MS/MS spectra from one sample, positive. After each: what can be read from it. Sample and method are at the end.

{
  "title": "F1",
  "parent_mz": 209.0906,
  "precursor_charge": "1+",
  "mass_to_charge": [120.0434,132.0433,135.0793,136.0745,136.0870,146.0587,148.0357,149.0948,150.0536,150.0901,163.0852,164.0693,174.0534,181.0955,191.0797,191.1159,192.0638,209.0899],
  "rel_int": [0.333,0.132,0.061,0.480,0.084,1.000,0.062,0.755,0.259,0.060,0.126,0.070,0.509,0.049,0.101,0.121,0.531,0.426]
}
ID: [M+H]+ of C10H12N2O3; a weak lead is Kynurenine, Nc1ccccc1C(=O)CC(N)C(=O)O or something close to it. Eluted at 1.6 min.
Peak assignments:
209.0899 C10H13N2O3+ (precursor)
192.0638 C10H10NO3+ loss of NH3
191.0797 C10H11N2O2+ loss of H2O
181.0955 C9H13N2O2+ loss of CO
174.0534 C10H8NO2+ loss of H2O + NH3
164.0693 C9H10NO2+ loss of CH3NO
163.0852 C9H11N2O+ loss of CH2O2
150.0901 C9H12NO+ loss of CHNO2
150.0536 C8H8NO2+ loss of C2H5NO
146.0587 C9H8NO+ loss of CH5NO2
136.0745 C8H10NO+ loss of C2H3NO2
135.0793 C9H11O+ loss of CH2N2O2
132.0433 C8H6NO+ loss of C2H7NO2
120.0434 C7H6NO+ loss of C3H7NO2
Ranked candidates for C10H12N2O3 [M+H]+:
0.11 Kynurenine, Nc1ccccc1C(=O)CC(N)C(=O)O
0.89 other

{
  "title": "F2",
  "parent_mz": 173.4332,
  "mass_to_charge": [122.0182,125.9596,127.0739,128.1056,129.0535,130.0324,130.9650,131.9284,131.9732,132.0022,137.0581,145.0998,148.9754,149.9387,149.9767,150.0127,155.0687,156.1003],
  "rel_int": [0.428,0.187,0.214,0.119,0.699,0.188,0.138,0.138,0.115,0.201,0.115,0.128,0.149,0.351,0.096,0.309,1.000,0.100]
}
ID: No formula scored well. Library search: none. Eluted at 1.6 min.

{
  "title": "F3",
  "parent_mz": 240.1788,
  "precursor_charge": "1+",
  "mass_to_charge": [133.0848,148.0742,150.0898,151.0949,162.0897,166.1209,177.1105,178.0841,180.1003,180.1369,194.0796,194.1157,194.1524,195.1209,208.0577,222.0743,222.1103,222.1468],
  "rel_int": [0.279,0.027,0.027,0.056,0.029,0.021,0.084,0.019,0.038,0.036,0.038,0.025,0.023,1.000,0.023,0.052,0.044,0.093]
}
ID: Precursor loses C2H7N to 195.1209. Low-mass fragments fit 151.0949 C6H15O4+. No formula scored well. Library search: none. Eluted at 1.6 min.

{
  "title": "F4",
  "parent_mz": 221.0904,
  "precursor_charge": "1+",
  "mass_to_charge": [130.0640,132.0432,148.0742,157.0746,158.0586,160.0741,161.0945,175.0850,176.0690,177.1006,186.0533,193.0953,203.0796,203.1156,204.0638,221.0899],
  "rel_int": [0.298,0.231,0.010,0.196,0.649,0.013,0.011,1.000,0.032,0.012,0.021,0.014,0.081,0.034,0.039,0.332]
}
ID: Tentatively Oxindolylalanine, NC(CC1C(=O)Nc2ccccc21)C(=O)O (C11H12N2O3, [M+H]+). Likely class: Indoles and derivatives. Eluted at 1.6 min.
Peak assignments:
221.0899 C11H13N2O3+ (precursor)
203.0796 C11H11N2O2+ loss of H2O
175.0850 C10H11N2O+ loss of CH2O2
158.0586 C10H8NO+ loss of CH5NO2
157.0746 C10H9N2+ loss of CH2O2 + H2O
132.0432 C8H6NO+ loss of C3H7NO2
130.0640 C9H8N+ loss of C2H5NO3
Ranked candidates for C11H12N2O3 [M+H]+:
0.64 Oxindolylalanine, NC(CC1C(=O)Nc2ccccc21)C(=O)O
0.04 O=C(O)C1CC2c3ccccc3NOC2N1
0.04 2-(3-amino-2-oxo-3,4-dihydro-1H-quinolin-4-yl)acetic acid, NC1C(=O)Nc2ccccc2C1CC(=O)O
0.03 O=C(O)C1CC2(O)c3ccccc3NC2N1
0.25 other

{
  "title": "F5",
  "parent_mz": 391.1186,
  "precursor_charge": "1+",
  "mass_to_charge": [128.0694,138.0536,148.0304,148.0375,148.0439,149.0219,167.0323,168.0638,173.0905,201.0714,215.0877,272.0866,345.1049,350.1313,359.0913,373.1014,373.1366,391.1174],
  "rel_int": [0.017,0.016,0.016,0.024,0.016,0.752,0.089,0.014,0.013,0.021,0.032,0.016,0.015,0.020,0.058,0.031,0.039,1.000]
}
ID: Ion C14H24NaO11+, likely [M+Na]+ of C14H24O11; structure open. Likely class: Organooxygen compounds. This ion alone may not settle the call. Eluted at 1.6 min.
Peak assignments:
391.1174 C14H24NaO11+ (precursor)
359.0913 C13H20NaO10+ loss of CH4O
215.0877 C8H16NaO5+
167.0323 C8H7O4+
149.0219 C8H5O3+

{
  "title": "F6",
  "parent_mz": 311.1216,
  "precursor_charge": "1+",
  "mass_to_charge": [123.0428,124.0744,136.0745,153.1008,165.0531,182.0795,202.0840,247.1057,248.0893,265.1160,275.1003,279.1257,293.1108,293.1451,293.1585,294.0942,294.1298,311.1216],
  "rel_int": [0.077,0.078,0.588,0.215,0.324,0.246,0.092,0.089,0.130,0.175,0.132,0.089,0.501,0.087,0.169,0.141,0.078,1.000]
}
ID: [M+H]+ of C14H18N2O6; a weak lead is NC(=O)CCC(NC(Cc1ccc(O)cc1)C(=O)O)C(=O)O or something close to it. Likely class: Carboxylic acids and derivatives. Eluted at 1.6 min.
Peak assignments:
311.1216 C14H19N2O6+ (precursor)
294.0942 C14H16NO6+ loss of NH3
293.1108 C14H17N2O5+ loss of H2O
275.1003 C14H15N2O4+ loss of 2 H2O
265.1160 C13H17N2O4+ loss of CH2O2
248.0893 C13H14NO4+ loss of CH5NO2
247.1057 C13H15N2O3+ loss of CH2O2 + H2O
202.0840 C12H12NO2+
182.0795 C9H12NO3+
165.0531 C9H9O3+
153.1008 C8H13N2O+
136.0745 C8H10NO+
124.0744 C7H10NO+
123.0428 C7H7O2+
Ranked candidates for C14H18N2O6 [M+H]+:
0.16 NC(=O)CCC(NC(Cc1ccc(O)cc1)C(=O)O)C(=O)O
0.84 other

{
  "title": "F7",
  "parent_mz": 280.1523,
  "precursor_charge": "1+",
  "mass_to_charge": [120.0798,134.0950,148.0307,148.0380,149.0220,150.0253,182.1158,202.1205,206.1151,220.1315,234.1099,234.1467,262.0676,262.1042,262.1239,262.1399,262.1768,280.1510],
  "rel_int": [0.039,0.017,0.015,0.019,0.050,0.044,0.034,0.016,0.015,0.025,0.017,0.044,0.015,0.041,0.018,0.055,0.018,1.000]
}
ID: Composition C15H22NO4+; not identified further. Eluted at 1.6 min.
Peak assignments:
280.1510 C15H22NO4+ (precursor)
234.1467 C14H20NO2+ loss of CH2O2
234.1099 C13H16NO3+ loss of C2H6O
220.1315 C13H18NO2+ loss of C2H4O2
206.1151 C12H16NO2+ loss of C3H6O2
202.1205 C13H16NO+ loss of C2H6O3
182.1158 C10H16NO2+ loss of C5H6O2
149.0220 C8H5O3+
148.0380 C8H6NO2+
134.0950 C9H12N+
120.0798 C8H10N+

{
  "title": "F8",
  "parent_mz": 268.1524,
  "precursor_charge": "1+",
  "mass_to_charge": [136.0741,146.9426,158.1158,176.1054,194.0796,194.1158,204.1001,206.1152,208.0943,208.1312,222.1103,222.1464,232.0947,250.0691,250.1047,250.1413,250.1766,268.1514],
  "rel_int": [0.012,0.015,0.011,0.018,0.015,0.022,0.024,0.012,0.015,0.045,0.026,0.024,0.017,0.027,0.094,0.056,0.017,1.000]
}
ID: Composition C14H22NO4+; not identified further. Eluted at 1.7 min.
Peak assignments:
268.1514 C14H22NO4+ (precursor)
250.1413 C14H20NO3+ loss of H2O
222.1464 C13H20NO2+ loss of CH2O2
222.1103 C12H16NO3+ loss of C2H6O
208.1312 C12H18NO2+ loss of C2H4O2
208.0943 C11H14NO3+ loss of C3H8O
206.1152 C12H16NO2+ loss of C2H6O2
204.1001 C12H14NO2+ loss of C2H8O2
194.1158 C11H16NO2+ loss of C3H6O2
194.0796 C10H12NO3+ loss of C4H10O
176.1054 C11H14NO+ loss of C3H8O3
158.1158 C8H16NO2+
136.0741 C8H10NO+

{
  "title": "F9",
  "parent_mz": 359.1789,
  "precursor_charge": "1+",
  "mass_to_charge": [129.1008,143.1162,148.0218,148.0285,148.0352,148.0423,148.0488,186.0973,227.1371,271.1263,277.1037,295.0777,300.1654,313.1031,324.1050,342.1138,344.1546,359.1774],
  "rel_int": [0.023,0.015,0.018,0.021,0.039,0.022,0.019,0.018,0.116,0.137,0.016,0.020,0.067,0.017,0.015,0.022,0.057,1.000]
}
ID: Precursor loses C5H8O4 to 227.1371. Formula candidates: C16H27N2O7+ 0.74. The first would be C16H26N2O7 as [M+H]+. If C16H27N2O7+: fragment formulas: 277.1037 C15H17O5+, 271.1263 C12H19N2O5+, 227.1371 C11H19N2O3+, 148.0218 C4H6NO5+, 143.1162 C7H15N2O+, 129.1008 C6H13N2O+. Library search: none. Eluted at 1.8 min.

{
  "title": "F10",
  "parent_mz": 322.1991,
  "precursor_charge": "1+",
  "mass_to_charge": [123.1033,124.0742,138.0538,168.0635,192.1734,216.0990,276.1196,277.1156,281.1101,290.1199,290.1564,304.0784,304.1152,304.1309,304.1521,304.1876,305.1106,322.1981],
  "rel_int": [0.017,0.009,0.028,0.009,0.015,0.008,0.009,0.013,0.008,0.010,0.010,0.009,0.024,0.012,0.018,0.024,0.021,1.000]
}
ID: Best ion formula, uncertain: C18H28NO4+. This scan alone may not settle the call. Eluted at 1.8 min.

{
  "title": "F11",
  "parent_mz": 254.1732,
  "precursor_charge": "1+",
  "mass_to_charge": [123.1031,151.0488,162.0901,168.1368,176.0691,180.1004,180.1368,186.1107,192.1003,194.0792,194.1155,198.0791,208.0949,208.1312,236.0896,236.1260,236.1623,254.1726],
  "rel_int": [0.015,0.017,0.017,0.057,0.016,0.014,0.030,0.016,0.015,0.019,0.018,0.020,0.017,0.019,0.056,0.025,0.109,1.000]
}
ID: Best ion formula, uncertain: C14H24NO3+. Eluted at 1.8 min.
Peak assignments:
254.1726 C14H24NO3+ (precursor)
236.1623 C14H22NO2+ loss of H2O
208.1312 C12H18NO2+ loss of C2H6O
194.1155 C11H16NO2+ loss of C3H8O
192.1003 C11H14NO2+ loss of C3H10O
186.1107 C9H16NO3+ loss of C5H8
180.1368 C11H18NO+ loss of C3H6O2
180.1004 C10H14NO2+ loss of C4H10O
168.1368 C10H18NO+ loss of C4H6O2

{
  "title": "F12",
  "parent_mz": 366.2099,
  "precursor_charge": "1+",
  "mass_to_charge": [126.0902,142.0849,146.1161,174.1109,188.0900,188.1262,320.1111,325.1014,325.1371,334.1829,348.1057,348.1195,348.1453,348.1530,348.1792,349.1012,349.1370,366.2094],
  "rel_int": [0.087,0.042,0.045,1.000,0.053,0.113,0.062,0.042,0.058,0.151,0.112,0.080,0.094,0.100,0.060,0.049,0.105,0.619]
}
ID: Ion C16H32NO8+, likely [M+H]+ of C16H31NO8; structure open. Eluted at 1.8 min.
Peak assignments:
366.2094 C16H32NO8+ (precursor)
334.1829 C15H28NO7+ loss of CH4O
188.1262 C9H18NO3+
188.0900 C8H14NO4+
174.1109 C8H16NO3+
146.1161 C7H16NO2+
142.0849 C7H12NO2+
126.0902 C7H12NO+

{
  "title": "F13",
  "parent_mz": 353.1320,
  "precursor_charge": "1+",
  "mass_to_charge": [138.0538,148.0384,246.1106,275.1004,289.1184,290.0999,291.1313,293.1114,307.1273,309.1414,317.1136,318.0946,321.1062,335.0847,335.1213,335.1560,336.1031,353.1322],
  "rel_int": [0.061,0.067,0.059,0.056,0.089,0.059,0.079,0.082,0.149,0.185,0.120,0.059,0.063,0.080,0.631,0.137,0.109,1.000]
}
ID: Best ion formula, uncertain: C16H21N2O7+. Eluted at 1.8 min.
Peak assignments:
353.1322 C16H21N2O7+ (precursor)
335.1213 C16H19N2O6+ loss of H2O
321.1062 C15H17N2O6+ loss of CH4O
318.0946 C16H16NO6+ loss of H2O + NH3
309.1414 C15H21N2O5+ loss of CO2
293.1114 C14H17N2O5+ loss of C2H4O2
291.1313 C15H19N2O4+ loss of CH2O3
290.0999 C15H16NO5+ loss of CH5NO2
275.1004 C14H15N2O4+ loss of C2H6O3
246.1106 C14H16NO3+
148.0384 C8H6NO2+
138.0538 C7H8NO2+

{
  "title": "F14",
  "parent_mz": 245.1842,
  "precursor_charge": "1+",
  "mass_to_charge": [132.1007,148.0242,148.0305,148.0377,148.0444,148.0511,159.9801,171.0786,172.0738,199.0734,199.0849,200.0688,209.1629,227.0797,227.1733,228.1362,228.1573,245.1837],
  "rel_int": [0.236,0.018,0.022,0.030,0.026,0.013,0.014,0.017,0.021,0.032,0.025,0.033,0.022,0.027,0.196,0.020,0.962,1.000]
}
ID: Composition C12H25N2O3+; not identified further. This scan alone may not settle the call. Eluted at 1.9 min.
Peak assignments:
245.1837 C12H25N2O3+ (precursor)
228.1573 C12H22NO3+ loss of NH3
227.1733 C12H23N2O2+ loss of H2O
132.1007 C6H14NO2+

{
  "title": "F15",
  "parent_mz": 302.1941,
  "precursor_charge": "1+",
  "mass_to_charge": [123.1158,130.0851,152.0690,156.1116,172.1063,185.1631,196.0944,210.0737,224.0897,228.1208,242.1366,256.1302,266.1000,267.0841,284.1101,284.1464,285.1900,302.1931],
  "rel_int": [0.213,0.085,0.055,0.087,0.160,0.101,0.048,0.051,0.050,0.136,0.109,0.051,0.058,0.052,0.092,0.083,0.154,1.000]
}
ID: Best ion formula, uncertain: C15H28NO5+. This scan alone may not settle the call. Eluted at 1.9 min.

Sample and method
Listed for the study as a whole: Synechococcus, environmental samples
MS platform: Orbitrap Fusion
Study design: Interlaboratory comparison of LC-MS analysis of marine dissolved organic matter and algal extracts. Samples include an algal extract, a marine DOM sample and dilutions of the algal extract in the marine DOM matrix, measured in positive mode.
Preparation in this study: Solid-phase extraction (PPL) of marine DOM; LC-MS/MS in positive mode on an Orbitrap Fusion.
This injection: method: positive mode MS2, Orbitrap Fusion; material: algal extract diluted in marine DOM
Project: DOM Interlab-LCMS 2021 - lab20
